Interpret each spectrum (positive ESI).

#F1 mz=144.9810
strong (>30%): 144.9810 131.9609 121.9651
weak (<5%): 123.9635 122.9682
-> Reads as inorganic or metal-containing ion. Confidence 0.80. tR 10.0 min.

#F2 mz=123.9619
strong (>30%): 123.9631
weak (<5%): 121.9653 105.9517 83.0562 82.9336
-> Reads as inorganic or metal-containing ion. Confidence 0.80. tR 10.0 min.

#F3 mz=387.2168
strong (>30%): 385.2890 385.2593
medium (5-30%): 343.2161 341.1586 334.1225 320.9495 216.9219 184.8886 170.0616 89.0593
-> Fragments with one fitting formula: 89.0593 C4H9O2+. Commonly read as 89.0593 (polyethylene glycol unit), though other structures fit. tR 10.0 min.

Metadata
Organism: Homo sapiens
Instrument: maXis
Preparation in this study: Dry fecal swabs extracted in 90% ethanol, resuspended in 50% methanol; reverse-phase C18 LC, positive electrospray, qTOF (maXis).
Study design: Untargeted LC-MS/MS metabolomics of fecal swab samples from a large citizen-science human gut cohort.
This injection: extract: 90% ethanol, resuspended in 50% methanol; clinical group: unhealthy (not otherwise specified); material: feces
Study: AmericanGut3K dataset
Tags: Fecal
